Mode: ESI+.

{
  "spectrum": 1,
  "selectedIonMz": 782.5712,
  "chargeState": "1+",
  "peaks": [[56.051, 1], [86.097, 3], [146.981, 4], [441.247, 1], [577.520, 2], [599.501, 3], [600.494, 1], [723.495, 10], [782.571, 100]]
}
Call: Best ion formula, uncertain: C42H82NNaO8P+. Likely class: Glycerophospholipids. RT = 9.5 min CE 20.
Peaks:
m/z 782.571 C42H82NNaO8P+ precursor
m/z 723.495 C39H73NaO8P+ (C3H9N lost)
m/z 600.494 C36H67NNaO4+
m/z 577.520 C37H69O4+
m/z 146.981 C2H5NaO4P+
m/z 86.097 C5H12N+

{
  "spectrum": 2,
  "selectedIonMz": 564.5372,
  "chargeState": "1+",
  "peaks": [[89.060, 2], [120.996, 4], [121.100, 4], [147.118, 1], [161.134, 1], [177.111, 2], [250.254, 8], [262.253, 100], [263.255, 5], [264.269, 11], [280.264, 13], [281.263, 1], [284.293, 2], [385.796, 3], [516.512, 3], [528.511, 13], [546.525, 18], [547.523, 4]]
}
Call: A weak lead: Cer 36:2;O2, C36H69NO3, [M+H]+. RT = 9.6 min CE 20.
Peaks:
m/z 546.525 C36H68NO2+ (H2O lost)
m/z 528.511 C36H66NO+ (2 H2O lost)
m/z 280.264 C18H34NO+
m/z 264.269 C18H34N+
m/z 262.253 C18H32N+

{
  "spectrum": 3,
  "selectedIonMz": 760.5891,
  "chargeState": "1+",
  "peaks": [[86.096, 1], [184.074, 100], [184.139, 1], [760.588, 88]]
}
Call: Likely formula C42H82NO8P ([M+H]+, ion C42H83NO8P+). Likely class: Glycerophospholipids. RT = 9.6 min CE 20.
Peaks:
m/z 760.588 C42H83NO8P+ precursor
m/z 184.074 C5H15NO4P+

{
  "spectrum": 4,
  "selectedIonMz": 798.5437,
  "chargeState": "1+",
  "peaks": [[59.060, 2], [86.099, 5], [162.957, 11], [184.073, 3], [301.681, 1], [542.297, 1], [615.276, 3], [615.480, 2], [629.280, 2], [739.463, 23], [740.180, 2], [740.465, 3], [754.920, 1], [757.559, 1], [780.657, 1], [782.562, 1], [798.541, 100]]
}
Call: Ion formula C42H82KNO8P+; adduct and structure open. Another ion of the same compound would help confirm this. RT = 9.6 min CE 20.

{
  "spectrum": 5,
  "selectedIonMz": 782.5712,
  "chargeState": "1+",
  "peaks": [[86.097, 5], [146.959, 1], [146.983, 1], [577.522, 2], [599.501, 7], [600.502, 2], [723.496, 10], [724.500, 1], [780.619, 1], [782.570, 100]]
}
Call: Best ion formula, uncertain: C42H82NNaO8P+. RT = 9.6 min CE 20.

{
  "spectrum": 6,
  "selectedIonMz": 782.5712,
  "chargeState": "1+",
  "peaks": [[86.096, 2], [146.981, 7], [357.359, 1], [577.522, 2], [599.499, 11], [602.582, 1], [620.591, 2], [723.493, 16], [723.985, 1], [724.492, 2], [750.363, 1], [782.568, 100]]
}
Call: Best ion formula, uncertain: C42H82NNaO8P+. Likely class: Glycerophospholipids. RT = 9.7 min CE 20.
Peaks:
m/z 782.568 C42H82NNaO8P+ precursor
m/z 723.493 C39H73NaO8P+ (C3H9N lost)
m/z 599.499 C37H68NaO4+
m/z 577.522 C40H67NO+•
m/z 146.981 C2H5NaO4P+
m/z 86.096 C5H12N+

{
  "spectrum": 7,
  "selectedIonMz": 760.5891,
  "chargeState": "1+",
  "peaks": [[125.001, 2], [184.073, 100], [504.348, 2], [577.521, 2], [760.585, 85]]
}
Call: Likely the lipid PC 34:1 (C42H82NO8P, [M+H]+). RT = 9.7 min CE 20.
Peaks:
m/z 760.585 C42H83NO8P+ precursor
m/z 184.073 C5H15NO4P+

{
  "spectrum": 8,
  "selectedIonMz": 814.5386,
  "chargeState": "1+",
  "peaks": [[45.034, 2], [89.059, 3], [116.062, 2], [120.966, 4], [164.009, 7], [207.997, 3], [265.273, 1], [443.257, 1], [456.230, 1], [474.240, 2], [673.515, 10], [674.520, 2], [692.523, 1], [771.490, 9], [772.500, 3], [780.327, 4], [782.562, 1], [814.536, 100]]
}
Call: Likely formula C45H78NO8P ([M+Na]+, ion C45H78NNaO8P+). RT = 9.7 min CE 20.

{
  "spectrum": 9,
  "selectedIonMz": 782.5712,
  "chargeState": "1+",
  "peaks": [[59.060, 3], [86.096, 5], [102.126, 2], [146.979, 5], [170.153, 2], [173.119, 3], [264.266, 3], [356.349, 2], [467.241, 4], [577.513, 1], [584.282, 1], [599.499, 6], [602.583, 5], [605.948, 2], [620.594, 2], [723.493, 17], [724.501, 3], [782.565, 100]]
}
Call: Likely the lipid PC 34:1 (C42H82NO8P, [M+Na]+). A better scan would help confirm this. RT = 9.7 min CE 20.
Peaks:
m/z 782.565 C42H82NNaO8P+ precursor
m/z 723.493 C39H73NaO8P+ (C3H9N lost)
m/z 620.594 C38H79NNaO3+
m/z 602.583 C38H77NNaO2+
m/z 599.499 C37H68NaO4+
m/z 264.266 C16H35NNa+
m/z 170.153 C10H20NO+
m/z 86.096 C5H12N+

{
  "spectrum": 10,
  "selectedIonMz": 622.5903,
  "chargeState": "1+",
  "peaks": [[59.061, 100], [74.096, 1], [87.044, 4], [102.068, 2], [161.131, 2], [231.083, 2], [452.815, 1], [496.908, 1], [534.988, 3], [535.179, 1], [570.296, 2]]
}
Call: Fragments with one fitting formula: 59.061 C2H7N2+. Formula candidates: C38H76N3O3+ 0.09. RT = 9.8 min CE 20.

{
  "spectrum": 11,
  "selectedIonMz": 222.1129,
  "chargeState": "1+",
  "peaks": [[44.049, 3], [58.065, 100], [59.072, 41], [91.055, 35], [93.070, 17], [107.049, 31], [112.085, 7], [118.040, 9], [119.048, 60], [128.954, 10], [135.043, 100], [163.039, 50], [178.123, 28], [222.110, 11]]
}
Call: Ion formula C12H16NO3+; adduct and structure open. RT = 9.8 min CE 20.
Peaks:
m/z 178.123 C11H16NO+ (CO2 lost)
m/z 163.039 C9H7O3+ (C3H9N lost)
m/z 119.048 C8H7O+
m/z 107.049 C7H7O+
m/z 93.070 C7H9+
m/z 91.055 C7H7+
m/z 58.065 C3H8N+

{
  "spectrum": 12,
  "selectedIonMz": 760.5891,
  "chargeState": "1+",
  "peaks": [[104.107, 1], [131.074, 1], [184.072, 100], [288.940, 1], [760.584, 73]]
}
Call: Likely formula C42H82NO8P ([M+H]+, ion C42H83NO8P+). Likely class: Glycerophospholipids. RT = 9.9 min CE 20.
Peaks:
m/z 760.584 C42H83NO8P+ precursor
m/z 184.072 C5H15NO4P+

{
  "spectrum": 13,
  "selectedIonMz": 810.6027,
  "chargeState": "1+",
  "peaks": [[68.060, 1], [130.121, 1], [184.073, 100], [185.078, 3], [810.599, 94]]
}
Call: Likely formula C46H84NO8P ([M+H]+, ion C46H85NO8P+). Likely class: Glycerophospholipids. RT = 9.9 min CE 20.
Peaks:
m/z 810.599 C46H85NO8P+ precursor
m/z 184.073 C5H15NO4P+

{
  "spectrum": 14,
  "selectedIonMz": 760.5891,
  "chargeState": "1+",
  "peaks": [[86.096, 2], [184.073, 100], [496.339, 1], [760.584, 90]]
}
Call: Best ion formula, uncertain: C42H83NO8P+. Likely class: Glycerophospholipids. RT = 10.0 min CE 20.
Peaks:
m/z 760.584 C42H83NO8P+ precursor
m/z 184.073 C5H15NO4P+

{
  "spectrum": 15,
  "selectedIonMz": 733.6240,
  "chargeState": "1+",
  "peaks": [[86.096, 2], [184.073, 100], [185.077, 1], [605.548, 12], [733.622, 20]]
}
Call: Likely formula C41H85N2O6P ([M+H]+, ion C41H86N2O6P+). Likely class: Sphingolipids. RT = 10.1 min CE 20.
Peaks:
m/z 733.622 C41H86N2O6P+ precursor
m/z 184.073 C5H15NO4P+

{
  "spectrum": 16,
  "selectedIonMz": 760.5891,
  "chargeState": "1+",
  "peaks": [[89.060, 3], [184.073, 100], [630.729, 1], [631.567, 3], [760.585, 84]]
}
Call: Likely formula C42H82NO8P ([M+H]+, ion C42H83NO8P+). Likely class: Glycerophospholipids. RT = 10.1 min CE 20.
Peaks:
m/z 760.585 C42H83NO8P+ precursor
m/z 184.073 C5H15NO4P+

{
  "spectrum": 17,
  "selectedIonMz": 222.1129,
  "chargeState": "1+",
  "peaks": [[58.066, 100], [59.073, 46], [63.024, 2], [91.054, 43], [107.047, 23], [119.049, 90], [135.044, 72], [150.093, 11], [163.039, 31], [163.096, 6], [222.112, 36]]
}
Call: Likely formula C12H16NO3 ([M]+, ion C12H16NO3+). RT = 10.1 min CE 20.
Structure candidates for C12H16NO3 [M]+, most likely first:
C[N+](C)(C)CC(=O)c1ccc(C(=O)O)cc1 (in silico) (0.10)
C[N+](C)(C)Cc1ccc(C(=O)C(=O)O)cc1 (in silico) (0.05)
other (0.85)
Peaks:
m/z 222.112 C12H16NO3+ precursor
m/z 163.039 C9H7O3+ (C3H9N lost)
m/z 135.044 C8H7O2+ (C4H9NO lost)
m/z 119.049 C8H7O+
m/z 91.054 C7H7+
m/z 58.066 C3H8N+

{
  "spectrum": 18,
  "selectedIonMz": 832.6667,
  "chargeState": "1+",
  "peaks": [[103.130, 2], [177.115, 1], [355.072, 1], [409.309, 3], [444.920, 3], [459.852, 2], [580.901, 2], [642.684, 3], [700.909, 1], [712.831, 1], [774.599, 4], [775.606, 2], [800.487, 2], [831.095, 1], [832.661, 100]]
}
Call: Ion formula C48H91NNaO8+; adduct and structure open. Another ion of the same compound would help confirm this. RT = 10.4 min CE 20.

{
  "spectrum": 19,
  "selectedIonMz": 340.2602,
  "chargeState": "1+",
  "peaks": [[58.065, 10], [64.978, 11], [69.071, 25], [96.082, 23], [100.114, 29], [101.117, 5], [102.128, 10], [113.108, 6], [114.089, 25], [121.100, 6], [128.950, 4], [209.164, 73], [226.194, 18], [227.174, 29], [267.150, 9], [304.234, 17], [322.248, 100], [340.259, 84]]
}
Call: Best ion formula, uncertain: C18H34N3O3+. A better scan would help confirm this. RT = 10.5 min CE 20.
Peaks:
m/z 340.259 C18H34N3O3+ precursor
m/z 322.248 C18H32N3O2+ (H2O lost)
m/z 209.164 C12H21N2O+
m/z 102.128 C6H16N+
m/z 96.082 C6H10N+
m/z 58.065 C3H8N+

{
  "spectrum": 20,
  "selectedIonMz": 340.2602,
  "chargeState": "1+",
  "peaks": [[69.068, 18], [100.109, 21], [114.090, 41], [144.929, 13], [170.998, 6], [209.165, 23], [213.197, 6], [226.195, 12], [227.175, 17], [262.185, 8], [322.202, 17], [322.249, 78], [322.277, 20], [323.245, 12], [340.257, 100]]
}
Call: Best ion formula, uncertain: C18H34N3O3+. A better scan would help confirm this. RT = 10.5 min CE 20.

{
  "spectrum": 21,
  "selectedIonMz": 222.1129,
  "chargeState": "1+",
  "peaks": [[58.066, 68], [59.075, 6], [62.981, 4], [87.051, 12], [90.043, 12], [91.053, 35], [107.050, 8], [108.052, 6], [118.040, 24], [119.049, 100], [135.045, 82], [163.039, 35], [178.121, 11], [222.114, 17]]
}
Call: Ion formula C12H16NO3+; adduct and structure open. A better scan would help confirm this. RT = 10.6 min CE 20.
Peaks:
m/z 222.114 C12H16NO3+ precursor
m/z 163.039 C9H7O3+ (C3H9N lost)
m/z 135.045 C8H7O2+ (C4H9NO lost)
m/z 119.049 C8H7O+
m/z 91.053 C7H7+

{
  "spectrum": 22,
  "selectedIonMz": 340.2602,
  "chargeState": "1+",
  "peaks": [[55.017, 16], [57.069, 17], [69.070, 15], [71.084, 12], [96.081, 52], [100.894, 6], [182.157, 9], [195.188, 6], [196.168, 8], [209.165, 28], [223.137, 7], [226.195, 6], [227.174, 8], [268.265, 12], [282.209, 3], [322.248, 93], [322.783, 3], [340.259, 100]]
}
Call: Best ion formula, uncertain: C18H34N3O3+. RT = 10.6 min CE 20.
Peaks:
m/z 340.259 C18H34N3O3+ precursor
m/z 322.248 C18H32N3O2+ (H2O lost)
m/z 209.165 C12H21N2O+
m/z 96.081 C6H10N+
m/z 69.070 C5H9+
m/z 57.069 C4H9+

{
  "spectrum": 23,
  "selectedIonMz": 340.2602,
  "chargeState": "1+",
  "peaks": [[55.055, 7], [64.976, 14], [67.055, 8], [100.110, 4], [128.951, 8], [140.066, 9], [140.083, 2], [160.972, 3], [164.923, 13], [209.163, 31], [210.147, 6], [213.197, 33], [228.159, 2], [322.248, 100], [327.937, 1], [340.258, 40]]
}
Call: Best ion formula, uncertain: C18H34N3O3+. A better scan would help confirm this. RT = 10.7 min CE 20.
Peaks:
m/z 340.258 C18H34N3O3+ precursor
m/z 322.248 C18H32N3O2+ (H2O lost)
m/z 213.197 C12H25N2O+
m/z 67.055 C5H7+

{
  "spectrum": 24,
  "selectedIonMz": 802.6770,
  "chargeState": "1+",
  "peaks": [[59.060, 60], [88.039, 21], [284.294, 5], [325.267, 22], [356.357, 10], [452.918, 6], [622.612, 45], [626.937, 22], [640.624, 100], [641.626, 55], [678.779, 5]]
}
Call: Neutral losses: C6H12O6 to 622.612. Fragments with one fitting formula: 88.039 C3H6NO2+, 59.060 C2H7N2+. RT = 10.7 min CE 20.

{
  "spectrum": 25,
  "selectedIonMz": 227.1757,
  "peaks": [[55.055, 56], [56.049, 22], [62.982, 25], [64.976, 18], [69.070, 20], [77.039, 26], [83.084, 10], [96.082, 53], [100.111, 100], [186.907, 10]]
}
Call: Best ion formula, uncertain: C12H23N2O2+. This spectrum alone may not be enough to confirm it. RT = 10.7 min CE 20.
Peaks:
m/z 100.111 C6H14N+
m/z 77.039 C6H5+
m/z 69.070 C5H9+
m/z 56.049 C3H6N+

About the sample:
Organism listed for the study: Mesocricetus auratus
Acquired on: Agilent 6545 QTOF
Sample: chromatography: Reversed phase; Agilent InfinityLab Poroshell 120 EC-C18 (100 x 3mm,2.7um); material: Brain
Dataset: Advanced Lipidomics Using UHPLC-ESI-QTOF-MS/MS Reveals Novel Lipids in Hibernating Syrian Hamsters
